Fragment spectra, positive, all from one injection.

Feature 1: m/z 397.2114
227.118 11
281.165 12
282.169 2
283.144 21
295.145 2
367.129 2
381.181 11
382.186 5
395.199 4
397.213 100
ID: Likely formula C23H28N2O4 ([M+H]+, ion C23H29N2O4+). Confidence 0.87. Retention 684 s.
Assigned peaks: 227.118 C14H15N2O+ (loss of C9H14O3) | 281.165 C18H21N2O+ (loss of C5H8O3) | 283.144 C17H19N2O2+ (loss of C6H10O2) | 295.145 C18H19N2O2+ (loss of C5H10O2) | 381.181 C22H25N2O4+ (loss of CH4) | 397.213 C23H29N2O4+ precursor
Structure candidates for C23H28N2O4 [M+H]+, most likely first: CCC1CN2CCc3c([nH]c4cccc(OC)c34)C2=CC1C(=COC)C(=O)OC: 0.52 | something else: 0.48

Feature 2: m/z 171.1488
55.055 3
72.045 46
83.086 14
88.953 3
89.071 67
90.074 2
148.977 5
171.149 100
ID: Likely formula C9H18N2O ([M+H]+, ion C9H19N2O+). Confidence 0.89. Retention 684 s.
Assigned peaks: 55.055 C4H7+ (loss of C5H12N2O) | 72.045 C3H6NO+ (loss of C6H13N) | 83.086 C6H11+ (loss of C3H8N2O) | 89.071 C3H9N2O+ (loss of C6H10) | 171.149 C9H19N2O+ precursor
Structure candidates for C9H18N2O [M+H]+, most likely first: 3-Cyclohexyl-1,1-dimethylurea, CN(C)C(=O)NC1CCCCC1: 0.14 | something else: 0.86

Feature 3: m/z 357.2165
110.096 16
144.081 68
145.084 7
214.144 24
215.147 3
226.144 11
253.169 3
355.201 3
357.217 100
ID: [M+H]+ of C21H28N2O3; best candidate, uncertain: CCC1CN2CCc3c([nH]c4ccccc34)C2CC1C(CO)C(=O)OC. Class: Corynanthean-type alkaloids. Confidence 0.50. Retention 686 s.
Assigned peaks: 110.096 C7H12N+ | 144.081 C10H10N+ | 214.144 C11H20NO3+ (loss of C10H9N) | 226.144 C12H20NO3+ (loss of C9H9N) | 357.217 C21H29N2O3+ precursor
Structure candidates for C21H28N2O3 [M+H]+, most likely first: CCC1CN2CCc3c([nH]c4ccccc34)C2CC1C(CO)C(=O)OC: 0.50 | something else: 0.50

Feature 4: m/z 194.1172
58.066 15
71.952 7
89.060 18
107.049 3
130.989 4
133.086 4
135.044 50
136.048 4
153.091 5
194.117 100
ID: Tentative composition C11H16NO2+. The call may need more than this one scan. Confidence 0.81. Retention 687 s.
Assigned peaks: 58.066 C3H8N+ (loss of C8H8O2) | 107.049 C7H7O+ (loss of C4H9NO) | 135.044 C8H7O2+ (loss of C3H9N) | 153.091 C9H13O2+ (loss of C2H3N) | 194.117 C11H16NO2+ precursor
Structure candidates, most likely first: (4-carboxyphenyl)methyl-trimethylazanium, C[N+](C)(C)Cc1ccc(C(=O)O)cc1 as [M]+: 0.18 | (3-carboxyphenyl)methyl-trimethylazanium, C[N+](C)(C)Cc1cccc(C(=O)O)c1 as [M]+: 0.13 | 1,3-Benzodioxolylbutanamine, CCC(N)Cc1ccc2c(c1)OCO2 as [M+H]+: 0.04 | something else: 0.65

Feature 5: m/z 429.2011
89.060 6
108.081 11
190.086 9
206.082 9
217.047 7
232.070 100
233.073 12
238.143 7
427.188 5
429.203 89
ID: Likely formula C23H28N2O6 ([M+H]+, ion C23H29N2O6+). Confidence 0.82. Retention 687 s.
Assigned peaks: 108.081 C7H10N+ | 190.086 C11H12NO2+ | 206.082 C11H12NO3+ | 217.047 C7H9N2O6+ | 232.070 C8H12N2O6+• | 238.143 C13H20NO3+ (loss of C10H9NO3) | 429.203 C23H29N2O6+ precursor

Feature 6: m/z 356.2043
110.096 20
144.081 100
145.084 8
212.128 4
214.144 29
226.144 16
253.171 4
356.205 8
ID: The ion is C21H27N2O3+. What was isolated is the M+1 isotope of that ion. Confidence 0.94. Retention 687 s.

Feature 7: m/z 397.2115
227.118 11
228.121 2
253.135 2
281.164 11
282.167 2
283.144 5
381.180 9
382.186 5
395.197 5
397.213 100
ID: Likely formula C23H28N2O4 ([M+H]+, ion C23H29N2O4+). Confidence 0.88. Retention 688 s.
Assigned peaks: 227.118 C14H15N2O+ (loss of C9H14O3) | 253.135 C16H17N2O+ (loss of C7H12O3) | 281.164 C18H21N2O+ (loss of C5H8O3) | 283.144 C17H19N2O2+ (loss of C6H10O2) | 381.180 C22H25N2O4+ (loss of CH4) | 397.213 C23H29N2O4+ precursor
Structure candidates for C23H28N2O4 [M+H]+, most likely first: CCC1CN2CCc3c([nH]c4cccc(OC)c34)C2=CC1C(=COC)C(=O)OC: 0.52 | something else: 0.48

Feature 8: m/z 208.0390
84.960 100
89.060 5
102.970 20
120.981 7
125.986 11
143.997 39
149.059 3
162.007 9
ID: Reads as calcium adduct ion (CaC7H10N3O2+). Confidence 0.80. Retention 688 s.

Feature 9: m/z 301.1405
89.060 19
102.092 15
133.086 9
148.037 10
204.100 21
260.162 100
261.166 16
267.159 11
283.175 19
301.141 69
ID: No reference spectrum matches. No confident formula. Low-mass fragments fit 89.060 C4H9O2+. Retention 688 s.

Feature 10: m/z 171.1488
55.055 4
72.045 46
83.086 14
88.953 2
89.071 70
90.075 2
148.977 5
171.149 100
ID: Likely formula C9H18N2O ([M+H]+, ion C9H19N2O+). Confidence 0.89. Retention 689 s.
Assigned peaks: 55.055 C4H7+ (loss of C5H12N2O) | 72.045 C3H6NO+ (loss of C6H13N) | 83.086 C6H11+ (loss of C3H8N2O) | 89.071 C3H9N2O+ (loss of C6H10) | 171.149 C9H19N2O+ precursor
Structure candidates for C9H18N2O [M+H]+, most likely first: 3-Cyclohexyl-1,1-dimethylurea, CN(C)C(=O)NC1CCCCC1: 0.14 | something else: 0.86

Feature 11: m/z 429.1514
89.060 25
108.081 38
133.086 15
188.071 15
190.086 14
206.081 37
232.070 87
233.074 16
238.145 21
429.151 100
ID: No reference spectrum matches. No confident formula. Low-mass fragments fit 108.081 C7H10N+, 89.060 C4H9O2+. Retention 690 s.

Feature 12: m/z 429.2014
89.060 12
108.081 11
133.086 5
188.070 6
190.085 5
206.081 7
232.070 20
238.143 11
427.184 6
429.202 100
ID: Likely formula C23H28N2O6 ([M+H]+, ion C23H29N2O6+). Confidence 0.81. Retention 691 s.
Assigned peaks: 108.081 C7H10N+ | 188.070 C11H10NO2+ | 190.085 C11H12NO2+ | 206.081 C11H12NO3+ | 232.070 C8H12N2O6+• | 238.143 C13H20NO3+ (loss of C10H9NO3) | 429.202 C23H29N2O6+ precursor

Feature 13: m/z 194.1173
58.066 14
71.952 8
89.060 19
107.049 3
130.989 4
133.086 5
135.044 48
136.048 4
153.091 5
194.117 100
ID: Tentative composition C11H16NO2+. Possibly formed in the source. Confidence 0.85. Retention 691 s.
Assigned peaks: 58.066 C3H8N+ (loss of C8H8O2) | 107.049 C7H7O+ (loss of C4H9NO) | 135.044 C8H7O2+ (loss of C3H9N) | 153.091 C9H13O2+ (loss of C2H3N) | 194.117 C11H16NO2+ precursor

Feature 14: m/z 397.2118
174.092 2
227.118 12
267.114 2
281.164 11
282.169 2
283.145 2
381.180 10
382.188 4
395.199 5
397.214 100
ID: Likely formula C23H28N2O4 ([M+H]+, ion C23H29N2O4+). Confidence 0.86. Retention 692 s.
Assigned peaks: 174.092 C11H12NO+ | 227.118 C14H15N2O+ (loss of C9H14O3) | 267.114 C16H15N2O2+ (loss of C7H14O2) | 281.164 C18H21N2O+ (loss of C5H8O3) | 283.145 C17H19N2O2+ (loss of C6H10O2) | 381.180 C22H25N2O4+ (loss of CH4) | 382.188 C22H26N2O4+• | 397.214 C23H29N2O4+ precursor
Structure candidates for C23H28N2O4 [M+H]+, most likely first: CCC1CN2CCc3c([nH]c4cccc(OC)c34)C2=CC1C(=COC)C(=O)OC: 0.51 | something else: 0.49

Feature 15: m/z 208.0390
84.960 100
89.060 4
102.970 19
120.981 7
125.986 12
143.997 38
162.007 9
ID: Reads as calcium adduct ion (CaC7H10N3O2+). Confidence 0.80. Retention 692 s.

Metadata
Organism or sample type: Mitragyna speciosa
Acquired on: Q Exactive Plus
Material: leaf
Method: positive mode, Q Exactive Plus
Strain: red vein
Data set: Mitragyna speciosa alkaloid fraction from MeOH crude extract
Tags: Natural Product
Repository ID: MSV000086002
